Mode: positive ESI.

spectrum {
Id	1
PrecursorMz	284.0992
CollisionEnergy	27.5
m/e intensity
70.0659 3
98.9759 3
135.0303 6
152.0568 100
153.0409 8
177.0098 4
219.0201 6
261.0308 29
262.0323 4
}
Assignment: Losses from the precursor: C5H8O4 to 152.0568. Formula candidates: C10H14N5O5+ (44% of fragment height). Top candidate: [M+H]+ of C10H13N5O5. If C10H14N5O5+: fragments: 153.0409 C5H5N4O2+, 152.0568 C5H6N5O+, 135.0303 C5H3N4O+. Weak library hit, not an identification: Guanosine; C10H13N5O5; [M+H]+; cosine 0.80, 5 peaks.

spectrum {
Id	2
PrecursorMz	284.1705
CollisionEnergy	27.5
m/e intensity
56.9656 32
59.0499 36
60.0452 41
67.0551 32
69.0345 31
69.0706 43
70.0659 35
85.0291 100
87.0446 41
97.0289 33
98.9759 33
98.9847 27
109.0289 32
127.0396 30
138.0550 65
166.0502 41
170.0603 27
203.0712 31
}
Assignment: Ion formula probably C11H26NO7+. The call may need more than this one scan.
Assigned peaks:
  59.0499 = C3H7O+
  67.0551 = C5H7+
  69.0345 = C4H5O+
  69.0706 = C5H9+
  85.0291 = C4H5O2+
  87.0446 = C4H7O2+
  97.0289 = C5H5O2+
  109.0289 = C6H5O2+
  127.0396 = C6H7O3+

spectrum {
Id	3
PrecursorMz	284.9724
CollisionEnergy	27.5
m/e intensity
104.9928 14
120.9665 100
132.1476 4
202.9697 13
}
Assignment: Reads as inorganic or metal-containing ion.

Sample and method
Species named by the depositors: Platycodon grandiflorus
Mass spectrometer: Q Exactive
Data set: Reference metabolome of Platycodon grandiflorus, several tissues, redundant spectra removed
